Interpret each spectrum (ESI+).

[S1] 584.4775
> 89.0596 51 (C4H9O2+)
> 133.0869 100 (C6H13O3+)
> 177.1125 26 (C8H17O4+)
> 179.0728 12
> 267.1590 27 (C15H23O4+)
> 317.1728 13
> 337.1078 29
> 371.2317 15
> 567.4577 16
> 581.4220 15
Which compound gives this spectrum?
Tentatively CCCCCCCCCCCCCCOCCOCCOCCOCCOCCOCCOCCOCCO or a related isomer (C30H62O9, [M+NH4]+). This scan alone may not settle the call. RT 486 s.
Candidates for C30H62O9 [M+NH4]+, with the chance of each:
  CCCCCCCCCCCCCCOCCOCCOCCOCCOCCOCCOCCOCCO: 53%
  other: 47%

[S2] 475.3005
> 139.0066 3
> 251.0485 80
> 252.0521 11
> 307.1120 100 (C16H20O4P+)
> 308.1152 19
> 363.1749 98 (C20H28O4P+)
> 364.1781 23
> 419.2358 7 (C24H36O4P+ loss of C4H8)
> 472.3717 4
> 473.3448 4
Annotation?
Ion C28H44O4P+, likely [M+H]+ of C28H43O4P; structure open. RT 488 s.
Candidates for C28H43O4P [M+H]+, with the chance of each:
  bis(2,4-ditert-butylphenyl) hydrogen phosphate, CC(C)(C)c1ccc(OP(=O)(O)Oc2ccc(C(C)(C)C)cc2C(C)(C)C)c(C(C)(C)C)c1: 30%
  bis(2,6-ditert-butylphenyl) hydrogen phosphate, CC(C)(C)c1cccc(C(C)(C)C)c1OP(=O)(O)Oc1c(C(C)(C)C)cccc1C(C)(C)C: 7%
  CC(C)(C)CC(C)(C)c1ccc(OP(=O)(O)Oc2ccc(C(C)(C)CC(C)(C)C)cc2)cc1: 4%
  bis(3,5-ditert-butylphenyl) hydrogen phosphate, CC(C)(C)c1cc(OP(=O)(O)Oc2cc(C(C)(C)C)cc(C(C)(C)C)c2)cc(C(C)(C)C)c1: 3%
  other: 56%

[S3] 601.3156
> 179.0697 13
> 259.0368 16
> 315.0994 39
> 316.1027 6
> 471.1792 11 (C20H33NaO9P+)
> 499.2477 11
> 501.2619 5
> 527.2422 15 (C24H41NaO9P+ loss of C4H10O)
> 545.2531 16 (C24H43NaO10P+ loss of C4H8)
> 601.3159 100 (C28H51NaO10P+ precursor)
Identity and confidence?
Ion C28H51NaO10P+, likely [M+Na]+ of C28H51O10P; structure open. RT 494 s.

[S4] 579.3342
> 180.9913 45 (C4H6O6P+)
> 199.0015 8 (C4H8O7P+)
> 216.9912 8 (C7H6O6P+)
> 219.0072 7
> 235.0022 33
> 237.0544 9
> 244.9864 19 (C8H6O7P+)
> 262.9971 100
> 264.0004 9
> 319.0605 14
Which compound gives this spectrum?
Ion formula probably C28H52O10P+. This scan alone may not settle the call. RT 494 s.
Candidates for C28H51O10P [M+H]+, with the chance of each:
  CCCCOC(=O)CC(C(=O)OCCCC)P(=O)(OCCCC)C(CC(=O)OCCCC)C(=O)OCCCC (in silico): 11%
  other: 89%

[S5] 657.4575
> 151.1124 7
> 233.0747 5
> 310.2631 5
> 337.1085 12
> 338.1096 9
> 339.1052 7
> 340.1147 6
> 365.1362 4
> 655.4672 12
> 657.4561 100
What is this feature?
The ion is C34H66NaO10+. Another ion of the same compound would help confirm this. RT 512 s.

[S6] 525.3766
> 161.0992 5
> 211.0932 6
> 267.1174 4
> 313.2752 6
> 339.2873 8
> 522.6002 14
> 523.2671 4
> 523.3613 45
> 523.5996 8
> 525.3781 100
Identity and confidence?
Ion formula probably C28H54NaO7+. This scan alone may not settle the call. RT 516 s.

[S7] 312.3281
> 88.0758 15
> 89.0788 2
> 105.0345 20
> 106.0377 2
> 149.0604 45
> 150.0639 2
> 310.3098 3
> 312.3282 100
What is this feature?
The ion is C20H42NO+. This scan alone may not settle the call. RT 533 s.

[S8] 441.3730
> 135.1177 4 (C10H15+)
> 149.0963 5 (C10H13O+)
> 189.1648 4 (C14H21+)
> 233.1905 4 (C16H25O+)
> 235.1700 4 (C15H23O2+)
> 287.2369 10 (C20H31O+)
> 438.3454 6
> 438.5031 6
> 439.5065 4
> 441.3734 100 (C30H49O2+ precursor)
What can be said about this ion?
Likely 11-oxo-alpha-amyrin, CC1CCC2(C)CCC3(C)C(=CC(=O)C4C5(C)CCC(O)C(C)(C)C5CCC43C)C2C1C (C30H48O2, [M+H]+). RT 536 s.
Candidates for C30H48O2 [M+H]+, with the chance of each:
  11-oxo-alpha-amyrin, CC1CCC2(C)CCC3(C)C(=CC(=O)C4C5(C)CCC(O)C(C)(C)C5CCC43C)C2C1C: 71%
  11-oxo-beta-amyrin, CC1(C)CCC2(C)CCC3(C)C(=CC(=O)C4C5(C)CCC(O)C(C)(C)C5CCC43C)C2C1: 16%
  other: 13%

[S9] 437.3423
> 95.0854 6 (C7H11+)
> 135.1171 9 (C10H15+)
> 149.0974 12 (C10H13O+)
> 189.1644 6 (C14H21+)
> 191.1799 7 (C14H23+)
> 233.1910 8 (C16H25O+)
> 235.1696 8 (C15H23O2+)
> 287.2373 22 (C20H31O+)
> 423.3590 6
> 437.3419 100 (C30H45O2+ precursor)
What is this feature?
The ion is C30H45O2+. This scan alone may not settle the call. RT 537 s.
Candidates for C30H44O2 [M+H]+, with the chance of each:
  CC1CCC2(C)CCC3(C)C(=CC(=O)C4C5(C)C=CC(=O)C(C)(C)C5CCC43C)C2C1C (in silico): 5%
  CC1(C)CCC2(C)CCC3(C)C(=CC(=O)C4C5(C)C=CC(=O)C(C)(C)C5CCC43C)C2C1 (in silico): 5%
  other: 90%

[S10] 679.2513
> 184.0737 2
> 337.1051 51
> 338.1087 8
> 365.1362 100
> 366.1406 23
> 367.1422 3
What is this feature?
Formula candidates: C35H39N2O12+ 0.10. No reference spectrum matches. RT 540 s.

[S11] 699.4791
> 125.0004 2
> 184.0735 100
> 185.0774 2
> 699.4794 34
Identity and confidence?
A weak lead: PC 30:4, C38H68NO8P, [M+H]+. What was isolated is the M+1 isotope of that ion. RT 542 s.

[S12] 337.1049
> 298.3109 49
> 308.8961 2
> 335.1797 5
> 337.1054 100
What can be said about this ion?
Ion formula probably C18H18NaO5+. This scan alone may not settle the call. RT 544 s.

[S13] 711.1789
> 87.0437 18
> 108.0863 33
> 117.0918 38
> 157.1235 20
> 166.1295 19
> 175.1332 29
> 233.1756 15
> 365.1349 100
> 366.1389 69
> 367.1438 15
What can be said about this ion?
Fragments with one fitting formula: 157.1235 C9H17O2+, 117.0918 C6H13O2+, 87.0437 C4H7O2+. No formula scored well. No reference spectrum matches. RT 548 s.

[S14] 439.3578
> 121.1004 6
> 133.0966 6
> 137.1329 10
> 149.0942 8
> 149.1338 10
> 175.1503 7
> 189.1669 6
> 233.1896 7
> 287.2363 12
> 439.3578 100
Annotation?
The ion is C30H47O2+. This scan alone may not settle the call. RT 549 s.

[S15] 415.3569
> 95.0855 12 (C7H11+)
> 109.1016 11 (C8H13+)
> 145.0995 17
> 149.1356 10
> 159.1172 11 (C12H15+)
> 175.1122 17 (C12H15O+)
> 379.3348 13
> 397.3477 23 (C28H45O+ loss of H2O)
> 398.3482 12
> 415.3585 100 (C28H47O2+ precursor)
What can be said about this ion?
Ion C28H47O2+, likely [M+H]+ of C28H46O2; structure open. RT 550 s.
Candidates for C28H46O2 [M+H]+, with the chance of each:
  CC(C)C(C)CCC(C)C1CCC2C3C(C=O)=C4CC(O)CCC4(C)C3CCC12C: 17%
  7-Ketocampesterol, CC(C)C(C)CCC(C)C1CCC2C3C(=O)C=C4CC(O)CCC4(C)C3CCC12C: 12%
  CCC(CCCC1CCC2C3C(=O)C=C4CC(O)CCC4(C)C3CCC12C)C(C)C: 3%
  other: 68%

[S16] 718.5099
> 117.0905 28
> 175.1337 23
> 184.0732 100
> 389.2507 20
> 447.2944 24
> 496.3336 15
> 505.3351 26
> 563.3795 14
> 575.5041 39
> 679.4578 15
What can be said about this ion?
No formula scored well. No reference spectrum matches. RT 552 s.

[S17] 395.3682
> 95.0861 27 (C7H11+)
> 109.1014 29 (C8H13+)
> 117.0707 25 (C9H9+)
> 131.0852 28 (C10H11+)
> 133.1015 51 (C10H13+)
> 145.1017 100 (C11H13+)
> 147.1174 51 (C11H15+)
> 159.1174 97 (C12H15+)
> 173.1328 27 (C13H17+)
> 395.3682 66 (C29H47+ precursor)
What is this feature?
Ion formula probably C29H47+. Likely class: Steroids and steroid derivatives. RT 557 s.
Candidates, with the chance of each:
  Ikshusterol, CCC(CCC(C)C1CCC2C3C(O)C=C4CC(O)CCC4(C)C3CCC12C)C(C)C as [M+H-2H2O]+: 19%
  Stigmast-4-ene-3,6-diol, CCC(CCC(C)C1CCC2C3CC(O)C4=CC(O)CCC4(C)C3CCC12C)C(C)C as [M+H-2H2O]+: 4%
  CCC(CCC(C)C1CCC2C3C=CC4=CC=CCC4(C)C3CCC12C)C(C)C as [M+H]+: 4%
  other: 73%

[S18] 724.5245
> 117.0919 21 (C6H13O2+)
> 184.0737 30 (C5H15NO4P+)
> 361.2737 100 (C23H37O3+)
> 362.2794 33
> 364.2628 25
> 438.2885 21
> 467.3077 20
> 505.3325 18 (C26H50O7P+)
> 525.3528 19
> 621.4180 17 (C35H60NO6P+•)
Identity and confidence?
The ion is C41H75NO7P+. This scan alone may not settle the call. RT 562 s.

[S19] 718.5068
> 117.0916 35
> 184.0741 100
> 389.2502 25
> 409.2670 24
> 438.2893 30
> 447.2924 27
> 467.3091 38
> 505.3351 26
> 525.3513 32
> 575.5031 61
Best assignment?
Fragments with one fitting formula: 117.0916 C6H13O2+. No formula scored well. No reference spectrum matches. RT 563 s.

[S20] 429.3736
> 95.0862 11 (C7H11+)
> 109.1014 7 (C8H13+)
> 145.1016 7 (C11H13+)
> 147.1176 6 (C11H15+)
> 157.1018 8 (C12H13+)
> 159.1172 10 (C12H15+)
> 175.1125 15 (C12H15O+)
> 393.3524 10 (C29H45+ loss of 2 H2O)
> 411.3621 23 (C29H47O+ loss of H2O)
> 429.3737 100 (C29H49O2+ precursor)
Which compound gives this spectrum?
Tentatively CCC(CCC(C)C1CCC2C3C(=O)C=C4CC(O)CCC4(C)C3CCC12C)C(C)C or a related isomer (C29H48O2, [M+H]+). Likely class: Steroids and steroid derivatives. RT 565 s.
Candidates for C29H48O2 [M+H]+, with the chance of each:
  CCC(CCC(C)C1CCC2C3C(=O)C=C4CC(O)CCC4(C)C3CCC12C)C(C)C: 24%
  6alpha-hydroxystigmast-4-en-3-one, CCC(CCC(C)C1CCC2C3CC(O)C4=CC(=O)CCC4(C)C3CCC12C)C(C)C: 10%
  CCC(CCC(C)C1CCC2C3C(C=O)=C4CC(O)CCC4(C)C3CCC12C)C(C)C: 5%
  other: 61%

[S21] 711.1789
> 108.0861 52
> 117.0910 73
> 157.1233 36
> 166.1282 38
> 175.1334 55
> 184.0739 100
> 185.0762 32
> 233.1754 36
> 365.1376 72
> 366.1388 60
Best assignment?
Fragments with one fitting formula: 157.1233 C9H17O2+. No formula scored well. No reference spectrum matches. RT 566 s.

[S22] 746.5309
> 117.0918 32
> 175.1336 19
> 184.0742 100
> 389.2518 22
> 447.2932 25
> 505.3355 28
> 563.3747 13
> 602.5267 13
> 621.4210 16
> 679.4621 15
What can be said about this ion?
Fragments with one fitting formula: 117.0918 C6H13O2+. No formula scored well. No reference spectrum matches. RT 566 s.

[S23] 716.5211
> 117.0912 31 (C6H13O2+)
> 184.0730 100 (C5H15NO4P+)
> 262.2533 53 (C18H32N+)
> 389.2545 29
> 409.2672 28
> 438.2887 30
> 447.2917 31
> 467.3127 40 (C23H48O7P+)
> 575.5038 75 (C37H67O4+)
> 576.5074 29
Best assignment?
Ion formula probably C39H75NO8P+. This scan alone may not settle the call. RT 568 s.

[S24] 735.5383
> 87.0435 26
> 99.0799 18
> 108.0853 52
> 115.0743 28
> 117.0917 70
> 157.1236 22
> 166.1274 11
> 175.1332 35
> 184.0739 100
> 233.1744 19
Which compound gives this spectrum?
Fragments with one fitting formula: 157.1236 C9H17O2+, 117.0917 C6H13O2+, 87.0435 C4H7O2+. No formula scored well. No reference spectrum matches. RT 569 s.

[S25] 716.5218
> 117.0913 34 (C6H13O2+)
> 175.1327 29 (C9H19O3+)
> 184.0734 100 (C5H15NO4P+)
> 262.2543 36 (C18H32N+)
> 389.2506 25 (C27H33O2+)
> 409.2682 36
> 438.2903 30 (C25H43O4P+•)
> 447.2931 36
> 467.3109 32
> 575.5051 65 (C37H67O4+)
Best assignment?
Ion formula probably C39H75NO8P+. This scan alone may not settle the call. RT 570 s.

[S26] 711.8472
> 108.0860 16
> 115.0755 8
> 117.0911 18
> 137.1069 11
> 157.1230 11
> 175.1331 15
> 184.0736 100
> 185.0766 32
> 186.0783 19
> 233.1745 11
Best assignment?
Fragments with one fitting formula: 157.1230 C9H17O2+, 137.1069 C8H13N2+. No formula scored well. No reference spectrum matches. RT 576 s.

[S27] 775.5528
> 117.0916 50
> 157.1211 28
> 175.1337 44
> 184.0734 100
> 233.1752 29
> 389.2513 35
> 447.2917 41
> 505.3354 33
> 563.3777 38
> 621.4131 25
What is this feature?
Fragments with one fitting formula: 117.0916 C6H13O2+. No formula scored well. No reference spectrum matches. RT 577 s.

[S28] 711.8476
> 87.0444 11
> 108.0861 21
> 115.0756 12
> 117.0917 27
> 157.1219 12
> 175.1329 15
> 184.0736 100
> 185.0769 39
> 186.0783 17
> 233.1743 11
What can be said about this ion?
Fragments with one fitting formula: 117.0917 C6H13O2+, 87.0444 C4H7O2+. No formula scored well. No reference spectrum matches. RT 581 s.

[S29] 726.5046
> 146.9814 16
> 184.0733 100 (C5H15NO4P+)
> 361.2729 54 (C23H37O3+)
> 362.2780 11
> 380.2463 12 (C21H34NO5+)
> 409.2702 14
> 438.2890 19
> 447.2895 11 (C23H44O6P+)
> 467.3099 14
> 726.5026 67 (C40H73NO8P+ precursor)
What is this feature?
Ion formula probably C40H73NO8P+. RT 583 s.

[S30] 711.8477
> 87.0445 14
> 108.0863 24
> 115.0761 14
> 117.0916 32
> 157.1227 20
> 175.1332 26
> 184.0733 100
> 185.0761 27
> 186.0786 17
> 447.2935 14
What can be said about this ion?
Fragments with one fitting formula: 117.0916 C6H13O2+, 115.0761 C6H11O2+, 87.0445 C4H7O2+. No formula scored well. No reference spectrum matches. RT 584 s.

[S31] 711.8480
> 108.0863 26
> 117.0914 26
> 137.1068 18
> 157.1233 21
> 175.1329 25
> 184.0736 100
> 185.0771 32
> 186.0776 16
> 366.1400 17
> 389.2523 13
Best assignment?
Fragments with one fitting formula: 157.1233 C9H17O2+. No formula scored well. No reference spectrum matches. RT 586 s.

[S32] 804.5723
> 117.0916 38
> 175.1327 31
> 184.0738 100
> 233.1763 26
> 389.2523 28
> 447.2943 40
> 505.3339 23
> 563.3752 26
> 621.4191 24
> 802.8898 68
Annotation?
Fragments with one fitting formula: 117.0916 C6H13O2+. No formula scored well. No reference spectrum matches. RT 590 s.

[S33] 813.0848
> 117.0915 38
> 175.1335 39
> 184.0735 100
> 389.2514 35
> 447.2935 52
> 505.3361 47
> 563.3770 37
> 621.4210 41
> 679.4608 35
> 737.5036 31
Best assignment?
No formula scored well. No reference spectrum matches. RT 591 s.

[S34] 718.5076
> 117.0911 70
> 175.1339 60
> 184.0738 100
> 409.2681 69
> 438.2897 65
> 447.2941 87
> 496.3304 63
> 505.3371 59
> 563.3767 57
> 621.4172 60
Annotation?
No formula scored well. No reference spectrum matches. RT 596 s.

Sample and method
Source: Homo sapiens
Mass spectrometer: maXis
Preparation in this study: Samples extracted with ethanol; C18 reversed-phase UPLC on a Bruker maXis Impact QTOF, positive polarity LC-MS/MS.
Material: oral cavity swab
Method: C18 RP-UPLC maXis Impact positive mode
Clinical group: healthy late preterm infant
MassIVE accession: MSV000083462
